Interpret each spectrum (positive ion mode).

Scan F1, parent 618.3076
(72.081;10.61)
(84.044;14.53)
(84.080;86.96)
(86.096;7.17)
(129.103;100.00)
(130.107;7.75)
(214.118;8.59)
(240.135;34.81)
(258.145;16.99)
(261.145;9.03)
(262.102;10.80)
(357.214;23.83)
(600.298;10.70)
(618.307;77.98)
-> Ion C25H44N7O11+, likely [M+H]+ of C25H43N7O11; structure open. Retention time: 151 s.
Fragment ions: 618.307 = C25H44N7O11+ precursor; 600.298 = C25H42N7O10+ (loss of H2O); 357.214 = C16H29N4O5+; 262.102 = C7H14N6O5+•; 261.145 = C11H21N2O5+; 258.145 = C11H20N3O4+; 240.135 = C11H18N3O3+; 214.118 = C9H16N3O3+; 129.103 = C6H13N2O+; 86.096 = C5H12N+; 84.080 = C5H10N+; 84.044 = C4H6NO+; 72.081 = C4H10N+

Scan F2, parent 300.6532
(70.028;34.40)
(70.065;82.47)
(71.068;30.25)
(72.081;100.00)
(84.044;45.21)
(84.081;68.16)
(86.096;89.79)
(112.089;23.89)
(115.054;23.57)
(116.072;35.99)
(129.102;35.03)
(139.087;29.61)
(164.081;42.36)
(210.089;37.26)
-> Low-mass fragments fit 86.096 C5H12N+, 84.081 C5H10N+, 72.081 C4H10N+, 70.065 C4H8N+. Often a marker: 86.096 (leucine or isoleucine immonium), 84.081 (lysine or pipecolate immonium), 70.065 (proline immonium); isomers are possible. Retention time: 151 s.

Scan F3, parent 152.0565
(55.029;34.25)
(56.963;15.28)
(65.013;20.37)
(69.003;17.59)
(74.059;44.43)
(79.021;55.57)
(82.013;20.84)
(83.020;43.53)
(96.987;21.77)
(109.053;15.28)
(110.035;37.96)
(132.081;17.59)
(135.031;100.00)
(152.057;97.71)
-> The ion is C5H6N5O+. Retention time: 155 s.

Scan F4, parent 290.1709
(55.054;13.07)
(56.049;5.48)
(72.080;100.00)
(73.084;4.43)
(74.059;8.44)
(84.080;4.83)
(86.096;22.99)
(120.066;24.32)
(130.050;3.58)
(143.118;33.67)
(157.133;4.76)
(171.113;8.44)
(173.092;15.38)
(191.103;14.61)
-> [M+H]+ of C12H23N3O5; a weak lead is Val-Ala-Thr, CC(NC(=O)C(N)C(C)C)C(=O)NC(C(=O)O)C(C)O or something close to it. Retention time: 155 s.
Fragment ions: 191.103 = C7H15N2O4+ (loss of C5H9NO); 173.092 = C7H13N2O3+; 171.113 = C8H15N2O2+; 157.133 = C8H17N2O+; 143.118 = C7H15N2O+; 120.066 = C4H10NO3+; 86.096 = C5H12N+; 84.080 = C5H10N+; 74.059 = C3H8NO+; 72.080 = C4H10N+; 56.049 = C3H6N+; 55.054 = C4H7+
Ranked candidates for C12H23N3O5 [M+H]+: Val-Ala-Thr, CC(NC(=O)C(N)C(C)C)C(=O)NC(C(=O)O)C(C)O (0.56); Ala-Val-Thr, CC(N)C(=O)NC(C(=O)NC(C(=O)O)C(C)O)C(C)C (0.03); not listed (0.41)

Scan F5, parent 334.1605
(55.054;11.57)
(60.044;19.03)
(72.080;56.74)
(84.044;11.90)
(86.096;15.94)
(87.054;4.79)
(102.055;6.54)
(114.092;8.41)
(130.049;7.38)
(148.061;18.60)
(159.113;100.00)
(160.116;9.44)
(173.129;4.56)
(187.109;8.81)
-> [M+H]+ of C13H23N3O7; a weak lead is Ser-Val-Glu, CC(C)C(NC(=O)C(N)CO)C(=O)NC(CCC(=O)O)C(=O)O or something close to it. Likely class: Polypeptides. Retention time: 155 s.
Fragment ions: 187.109 = C8H15N2O3+; 173.129 = C8H17N2O2+; 159.113 = C7H15N2O2+; 148.061 = C5H10NO4+; 130.049 = C5H8NO3+; 114.092 = C6H12NO+; 102.055 = C4H8NO2+; 86.096 = C5H12N+; 84.044 = C4H6NO+; 72.080 = C4H10N+; 60.044 = C2H6NO+; 55.054 = C4H7+
Ranked candidates for C13H23N3O7 [M+H]+: Ser-Val-Glu, CC(C)C(NC(=O)C(N)CO)C(=O)NC(CCC(=O)O)C(=O)O (0.56); not listed (0.44)

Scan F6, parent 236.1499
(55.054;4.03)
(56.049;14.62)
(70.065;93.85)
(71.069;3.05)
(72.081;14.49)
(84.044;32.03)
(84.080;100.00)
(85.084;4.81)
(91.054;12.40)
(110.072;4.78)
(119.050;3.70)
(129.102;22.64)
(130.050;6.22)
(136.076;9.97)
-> Ion formula probably C11H18N5O+. Another ion of the same compound would help confirm this. Retention time: 156 s.
Fragment ions: 136.076 = C8H10NO+; 129.102 = C6H13N2O+; 110.072 = C5H8N3+; 91.054 = C7H7+; 84.080 = C5H10N+; 84.044 = C4H6NO+; 72.081 = C4H10N+; 70.065 = C4H8N+; 56.049 = C3H6N+; 55.054 = C4H7+

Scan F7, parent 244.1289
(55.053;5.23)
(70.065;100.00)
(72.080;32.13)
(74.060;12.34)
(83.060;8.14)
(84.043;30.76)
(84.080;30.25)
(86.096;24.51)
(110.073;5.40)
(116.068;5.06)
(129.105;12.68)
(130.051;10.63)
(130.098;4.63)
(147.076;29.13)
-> [M+H]+ of C10H17N3O4; probably Pro-Gln, NC(=O)CCC(NC(=O)C1CCCN1)C(=O)O or a near isomer. Likely class: Carboxylic acids and derivatives. Retention time: 157 s.
Fragment ions: 147.076 = C5H11N2O3+ (loss of C5H7NO); 130.098 = C5H12N3O+; 130.051 = C5H8NO3+; 86.096 = C5H12N+; 84.080 = C5H10N+; 83.060 = C4H7N2+; 74.060 = C3H8NO+; 72.080 = C4H10N+; 70.065 = C4H8N+; 55.053 = C4H7+
Ranked candidates for C10H17N3O4 [M+H]+: Pro-Gln, NC(=O)CCC(NC(=O)C1CCCN1)C(=O)O (0.18); not listed (0.82)

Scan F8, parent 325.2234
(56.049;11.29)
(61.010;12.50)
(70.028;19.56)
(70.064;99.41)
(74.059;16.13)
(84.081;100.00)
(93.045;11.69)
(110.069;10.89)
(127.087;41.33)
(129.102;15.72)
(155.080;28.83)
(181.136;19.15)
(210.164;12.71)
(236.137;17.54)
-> Ion formula probably C16H29N4O3+. Retention time: 160 s.
Fragment ions: 129.102 = C6H13N2O+; 127.087 = C6H11N2O+; 93.045 = C5H5N2+; 84.081 = C5H10N+; 74.059 = C3H8NO+; 70.064 = C4H8N+; 70.028 = C3H4NO+; 56.049 = C3H6N+

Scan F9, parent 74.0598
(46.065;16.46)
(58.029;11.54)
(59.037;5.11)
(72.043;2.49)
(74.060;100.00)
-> The ion is C3H8NO+. May be an in-source fragment. Retention time: 162 s.
Fragment ions: 74.060 = C3H8NO+ precursor; 58.029 = C2H4NO+ (loss of CH4); 46.065 = C2H8N+ (loss of CO)

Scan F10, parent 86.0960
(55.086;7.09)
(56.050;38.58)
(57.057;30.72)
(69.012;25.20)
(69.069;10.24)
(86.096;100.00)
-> Ion C5H12N+, likely [M+H]+ of C5H11N; structure open. Retention time: 162 s.
Fragment ions: 86.096 = C5H12N+ precursor; 69.069 = C5H9+ (loss of NH3); 56.050 = C3H6N+ (loss of C2H6)

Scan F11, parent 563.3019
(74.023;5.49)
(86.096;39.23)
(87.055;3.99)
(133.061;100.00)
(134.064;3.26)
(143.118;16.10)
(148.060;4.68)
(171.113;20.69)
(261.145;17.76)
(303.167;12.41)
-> Low-mass fragments fit 171.113 C8H15N2O2+, 143.118 C7H15N2O+, 86.096 C5H12N+. Often a marker: 86.096 (leucine or isoleucine immonium); isomers are possible. Retention time: 162 s.

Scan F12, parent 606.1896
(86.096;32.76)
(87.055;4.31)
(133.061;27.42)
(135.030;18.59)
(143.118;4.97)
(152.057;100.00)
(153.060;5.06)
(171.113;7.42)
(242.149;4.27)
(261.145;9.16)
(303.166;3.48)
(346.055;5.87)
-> Low-mass fragments fit 171.113 C8H15N2O2+, 135.030 C5H3N4O+, 86.096 C5H12N+. Often a marker: 86.096 (leucine or isoleucine immonium); isomers are possible. Retention time: 163 s.

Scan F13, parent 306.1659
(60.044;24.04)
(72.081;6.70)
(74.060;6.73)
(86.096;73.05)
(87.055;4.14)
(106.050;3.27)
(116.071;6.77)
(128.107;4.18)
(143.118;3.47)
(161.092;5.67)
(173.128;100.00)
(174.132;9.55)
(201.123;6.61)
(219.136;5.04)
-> Ion C12H24N3O6+, likely [M+H]+ of C12H23N3O6; structure open. Likely class: Polypeptides. Retention time: 166 s.
Fragment ions: 201.123 = C9H17N2O3+; 173.128 = C8H17N2O2+; 161.092 = C6H13N2O3+; 128.107 = C7H14NO+; 116.071 = C5H10NO2+; 87.055 = C3H7N2O+; 86.096 = C5H12N+; 74.060 = C3H8NO+; 72.081 = C4H10N+; 60.044 = C2H6NO+
Ranked candidates for C12H23N3O6 [M+H]+: Ser-Leu-Ser, CC(C)CC(NC(=O)C(N)CO)C(=O)NC(CO)C(=O)O (0.16); Ser-Ile-Ser, CCC(C)C(NC(=O)C(N)CO)C(=O)NC(CO)C(=O)O (0.04); not listed (0.80)

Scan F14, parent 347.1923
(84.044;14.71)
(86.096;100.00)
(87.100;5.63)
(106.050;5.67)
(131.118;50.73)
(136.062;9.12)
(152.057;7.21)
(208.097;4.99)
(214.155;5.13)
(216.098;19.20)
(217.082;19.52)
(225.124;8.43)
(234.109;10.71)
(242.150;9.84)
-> [M+H]+ of C14H26N4O6; a weak lead is Leu-Gln-Ser, CC(C)CC(N)C(=O)NC(CCC(N)=O)C(=O)NC(CO)C(=O)O or something close to it. Retention time: 166 s.
Fragment ions: 242.150 = C11H20N3O3+; 234.109 = C8H16N3O5+; 225.124 = C11H17N2O3+; 217.082 = C8H13N2O5+; 216.098 = C8H14N3O4+; 214.155 = C10H20N3O2+; 208.097 = C11H14NO3+; 131.118 = C6H15N2O+; 106.050 = C3H8NO3+; 86.096 = C5H12N+; 84.044 = C4H6NO+
Ranked candidates for C14H26N4O6 [M+H]+: Leu-Gln-Ser, CC(C)CC(N)C(=O)NC(CCC(N)=O)C(=O)NC(CO)C(=O)O (0.36); Ile-Gln-Ser, CCC(C)C(N)C(=O)NC(CCC(N)=O)C(=O)NC(CO)C(=O)O (0.09); not listed (0.55)

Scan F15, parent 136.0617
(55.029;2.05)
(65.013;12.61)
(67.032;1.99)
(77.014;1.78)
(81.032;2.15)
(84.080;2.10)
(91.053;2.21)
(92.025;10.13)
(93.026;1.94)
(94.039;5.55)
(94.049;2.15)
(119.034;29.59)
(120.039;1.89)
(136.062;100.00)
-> The ion is C5H6N5+. A better scan would help confirm this. Retention time: 168 s.

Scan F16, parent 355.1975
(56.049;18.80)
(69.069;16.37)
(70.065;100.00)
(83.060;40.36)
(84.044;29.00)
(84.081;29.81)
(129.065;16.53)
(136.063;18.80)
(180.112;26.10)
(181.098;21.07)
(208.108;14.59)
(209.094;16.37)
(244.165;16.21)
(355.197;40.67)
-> Ion C16H27N4O5+, likely [M+H]+ of C16H26N4O5; structure open. Retention time: 168 s.
Fragment ions: 355.197 = C16H27N4O5+ precursor; 209.094 = C13H11N3+•; 208.108 = C10H14N3O2+; 181.098 = C9H13N2O2+; 180.112 = C9H14N3O+; 136.063 = C7H8N2O+•; 129.065 = C5H9N2O2+; 84.081 = C5H10N+; 84.044 = C4H6NO+; 83.060 = C4H7N2+; 70.065 = C4H8N+; 69.069 = C5H9+; 56.049 = C3H6N+
Ranked candidates for C16H26N4O5 [M+H]+: PyroGlu-Pro-Lys, NCCCCC(NC(=O)C1CCCN1C(=O)C1CCC(=O)N1)C(=O)O (0.22); NCCCCC(NC(=O)C1CCC(=O)N1)C(=O)N1CCCC1C(=O)O (in silico) (0.06); not listed (0.72)

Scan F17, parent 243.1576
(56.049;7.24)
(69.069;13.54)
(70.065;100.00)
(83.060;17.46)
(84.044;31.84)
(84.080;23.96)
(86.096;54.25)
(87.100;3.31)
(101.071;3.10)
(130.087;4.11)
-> Low-mass fragments fit 86.096 C5H12N+, 84.080 C5H10N+, 83.060 C4H7N2+, 70.065 C4H8N+, 69.069 C5H9+, 56.049 C3H6N+. Often a marker: 86.096 (leucine or isoleucine immonium), 84.080 (lysine or pipecolate immonium), 70.065 (proline immonium); isomers are possible. Retention time: 170 s.

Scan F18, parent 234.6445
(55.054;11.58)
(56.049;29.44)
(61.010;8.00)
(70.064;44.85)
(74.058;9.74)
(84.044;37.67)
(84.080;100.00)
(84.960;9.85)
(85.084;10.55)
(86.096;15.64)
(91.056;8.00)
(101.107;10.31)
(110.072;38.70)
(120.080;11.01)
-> No confident match or formula. Retention time: 170 s.

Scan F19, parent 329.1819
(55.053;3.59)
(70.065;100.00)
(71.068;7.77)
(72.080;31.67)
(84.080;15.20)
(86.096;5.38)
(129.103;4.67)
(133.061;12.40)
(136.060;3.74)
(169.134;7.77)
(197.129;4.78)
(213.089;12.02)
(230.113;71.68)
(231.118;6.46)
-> [M+H]+ of C14H24N4O5; a weak lead is Val-Pro-Asn, CC(C)C(N)C(=O)N1CCCC1C(=O)NC(CC(N)=O)C(=O)O or something close to it. Retention time: 171 s.
Fragment ions: 230.113 = C9H16N3O4+ (loss of C5H9NO); 197.129 = C10H17N2O2+; 169.134 = C9H17N2O+; 133.061 = C4H9N2O3+; 86.096 = C5H12N+; 84.080 = C5H10N+; 72.080 = C4H10N+; 70.065 = C4H8N+
Ranked candidates for C14H24N4O5 [M+H]+: Val-Pro-Asn, CC(C)C(N)C(=O)N1CCCC1C(=O)NC(CC(N)=O)C(=O)O (0.51); not listed (0.49)

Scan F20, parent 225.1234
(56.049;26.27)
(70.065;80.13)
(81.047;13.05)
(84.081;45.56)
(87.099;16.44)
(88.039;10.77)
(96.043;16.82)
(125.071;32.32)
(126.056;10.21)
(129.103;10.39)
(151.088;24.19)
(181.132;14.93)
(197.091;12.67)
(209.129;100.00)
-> Ion formula probably C11H17N2O3+. Retention time: 172 s.
Fragment ions: 129.103 = C6H13N2O+ (loss of C5H4O2); 126.056 = C6H8NO2+ (loss of C5H9NO); 125.071 = C6H9N2O+; 88.039 = C3H6NO2+; 84.081 = C5H10N+; 70.065 = C4H8N+; 56.049 = C3H6N+

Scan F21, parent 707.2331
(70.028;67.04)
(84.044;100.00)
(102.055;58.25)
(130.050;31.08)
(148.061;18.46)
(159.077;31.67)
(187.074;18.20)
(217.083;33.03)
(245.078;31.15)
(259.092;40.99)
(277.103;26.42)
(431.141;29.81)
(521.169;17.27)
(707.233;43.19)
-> Formula candidates: C38H35N4O10+, score 0.16. Low-mass fragments fit 159.077 C6H11N2O3+, 148.061 C5H10NO4+, 130.050 C5H8NO3+, 102.055 C4H8NO2+. Retention time: 172 s.

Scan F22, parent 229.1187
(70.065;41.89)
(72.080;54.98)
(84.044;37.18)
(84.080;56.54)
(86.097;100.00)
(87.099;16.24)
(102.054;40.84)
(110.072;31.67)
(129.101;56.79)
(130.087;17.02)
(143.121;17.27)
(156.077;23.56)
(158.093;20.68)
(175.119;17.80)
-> Ion formula probably C10H17N2O4+. Likely class: Carboxylic acids and derivatives. Retention time: 172 s.
Fragment ions: 130.087 = C6H12NO2+ (loss of C4H5NO2); 86.097 = C5H12N+; 84.080 = C5H10N+; 84.044 = C4H6NO+; 72.080 = C4H10N+; 70.065 = C4H8N+

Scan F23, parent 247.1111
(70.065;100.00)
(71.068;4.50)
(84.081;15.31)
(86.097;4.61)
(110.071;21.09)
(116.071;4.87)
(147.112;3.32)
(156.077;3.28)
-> [M+H]+ of C10H18N2O3S; a weak lead is Prolyl-Methionine, CSCCC(NC(=O)C1CCCN1)C(=O)O or something close to it. Likely class: Carboxylic acids and derivatives. Retention time: 176 s.
Fragment ions: 116.071 = C5H10NO2+; 86.097 = C5H12N+; 84.081 = C5H10N+; 70.065 = C4H8N+
Ranked candidates for C10H18N2O3S [M+H]+: Prolyl-Methionine, CSCCC(NC(=O)C1CCCN1)C(=O)O (0.64); not listed (0.36)

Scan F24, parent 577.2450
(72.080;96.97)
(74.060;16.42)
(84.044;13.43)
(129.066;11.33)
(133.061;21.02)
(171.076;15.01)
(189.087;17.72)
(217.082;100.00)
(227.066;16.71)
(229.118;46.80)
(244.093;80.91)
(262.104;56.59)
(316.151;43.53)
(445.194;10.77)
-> Ion C22H37N6O12+, likely [M+H]+ of C22H36N6O12; structure open. Retention time: 177 s.
Fragment ions: 445.194 = C18H29N4O9+; 316.151 = C13H22N3O6+; 262.104 = C9H16N3O6+; 244.093 = C9H14N3O5+; 229.118 = C10H17N2O4+; 227.066 = C9H11N2O5+; 217.082 = C8H13N2O5+; 189.087 = C7H13N2O4+; 171.076 = C7H11N2O3+; 133.061 = C4H9N2O3+; 129.066 = C5H9N2O2+; 84.044 = C4H6NO+; 74.060 = C3H8NO+; 72.080 = C4H10N+
Ranked candidates for C22H36N6O12 [M+H]+: CC(C)C(NC(=O)C(CC(=O)O)NC(=O)C(N)C(C)O)C(=O)NC(CCC(=O)O)C(=O)NC(CC(N)=O)C(=O)O (in silico) (0.10); not listed (0.90)

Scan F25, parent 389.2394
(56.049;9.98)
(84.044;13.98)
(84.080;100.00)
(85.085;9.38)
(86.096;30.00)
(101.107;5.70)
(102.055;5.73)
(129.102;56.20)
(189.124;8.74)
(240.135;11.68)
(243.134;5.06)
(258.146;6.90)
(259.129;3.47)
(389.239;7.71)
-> Ion C17H33N4O6+, likely [M+H]+ of C17H32N4O6; structure open. Retention time: 177 s.
Fragment ions: 389.239 = C17H33N4O6+ precursor; 258.146 = C11H20N3O4+; 243.134 = C11H19N2O4+; 240.135 = C11H18N3O3+; 189.124 = C8H17N2O3+; 129.102 = C6H13N2O+; 102.055 = C4H8NO2+; 101.107 = C5H13N2+; 86.096 = C5H12N+; 84.080 = C5H10N+; 84.044 = C4H6NO+; 56.049 = C3H6N+
Ranked candidates for C17H32N4O6 [M+H]+: Lys-Glu-Ile, CCC(C)C(NC(=O)C(CCC(=O)O)NC(=O)C(N)CCCCN)C(=O)O (0.08); Lys-Glu-Leu, CC(C)CC(NC(=O)C(CCC(=O)O)NC(=O)C(N)CCCCN)C(=O)O (0.08); not listed (0.84)

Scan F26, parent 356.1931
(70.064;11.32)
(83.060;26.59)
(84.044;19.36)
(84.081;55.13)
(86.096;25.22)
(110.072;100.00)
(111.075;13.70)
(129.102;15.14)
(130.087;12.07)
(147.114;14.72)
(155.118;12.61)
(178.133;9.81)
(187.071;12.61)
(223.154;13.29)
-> [M+H]+ of C15H25N5O5; a weak lead is CC(C)CC(NC(=O)C(N)CO)C(=O)NC(Cc1cnc[nH]1)C(=O)O or something close to it. Likely class: Polypeptides. Retention time: 177 s.
Fragment ions: 223.154 = C10H23O5+; 187.071 = C7H11N2O4+; 155.118 = C8H15N2O+; 130.087 = C6H12NO2+; 129.102 = C6H13N2O+; 110.072 = C5H8N3+; 86.096 = C5H12N+; 84.081 = C5H10N+; 84.044 = C4H6NO+; 83.060 = C4H7N2+

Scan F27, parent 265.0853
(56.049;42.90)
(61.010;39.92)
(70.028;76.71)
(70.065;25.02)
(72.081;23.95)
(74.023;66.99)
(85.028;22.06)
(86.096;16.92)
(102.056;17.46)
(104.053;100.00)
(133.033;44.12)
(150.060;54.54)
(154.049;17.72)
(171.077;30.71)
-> [M+H]+ of C9H16N2O5S; best candidate, uncertain: CSCCC(NC(=O)CC(N)C(=O)O)C(=O)O. Retention time: 179 s.
Fragment ions: 171.077 = C7H11N2O3+ (loss of C2H6O2S); 133.033 = C5H9O2S+; 104.053 = C4H10NS+; 102.056 = C4H8NO2+; 86.096 = C5H12N+; 85.028 = C4H5O2+; 74.023 = C2H4NO2+; 72.081 = C4H10N+; 70.065 = C4H8N+; 70.028 = C3H4NO+; 61.010 = C2H5S+; 56.049 = C3H6N+
Ranked candidates for C9H16N2O5S [M+H]+: CSCCC(NC(=O)CC(N)C(=O)O)C(=O)O (0.66); Asp-Met, CSCCC(NC(=O)C(N)CC(=O)O)C(=O)O (0.04); not listed (0.30)

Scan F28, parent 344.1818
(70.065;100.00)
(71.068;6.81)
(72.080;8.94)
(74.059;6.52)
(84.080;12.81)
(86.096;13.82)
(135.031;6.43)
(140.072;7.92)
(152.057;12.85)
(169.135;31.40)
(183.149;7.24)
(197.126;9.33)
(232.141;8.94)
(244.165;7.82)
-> [M+H]+ of C15H25N3O6; a weak lead is Pro-Val-Glu, CC(C)C(NC(=O)C1CCCN1)C(=O)NC(CCC(=O)O)C(=O)O or something close to it. A better scan would help confirm this. Retention time: 179 s.
Fragment ions: 244.165 = C11H22N3O3+; 183.149 = C10H19N2O+; 140.072 = C7H10NO2+; 86.096 = C5H12N+; 84.080 = C5H10N+; 74.059 = C3H8NO+; 72.080 = C4H10N+; 70.065 = C4H8N+
Ranked candidates for C15H25N3O6 [M+H]+: Pro-Val-Glu, CC(C)C(NC(=O)C1CCCN1)C(=O)NC(CCC(=O)O)C(=O)O (0.19); not listed (0.81)

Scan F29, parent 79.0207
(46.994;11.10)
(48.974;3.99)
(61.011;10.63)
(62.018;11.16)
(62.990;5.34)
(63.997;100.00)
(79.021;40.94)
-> [M+H]+ of C2H6OS, probably Dimethyl sulfoxide, C[S+](C)[O-]. Retention time: 179 s.
Fragment ions: 79.021 = C2H7OS+ precursor; 62.990 = CH3OS+ (loss of CH4); 61.011 = C2H5S+ (loss of H2O); 46.994 = CH3S+ (loss of CH4O)
Ranked candidates for C2H6OS [M+H]+: Dimethyl sulfoxide, C[S+](C)[O-] (0.78); not listed (0.22)

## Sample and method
Organism: Pseudomonas aeruginosa
Acquired on: timsTOF Pro
Run details: medium: LB medium; method: reversed-phase C18 LC-MS, ESI positive, timsTOF Pro; material: bacterial cell pellet; time: grown to OD600 about 2; extract: methanol; strain: isolate CH2682
Dataset: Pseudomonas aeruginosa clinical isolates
Tags: Pseudomonas aeruginosa
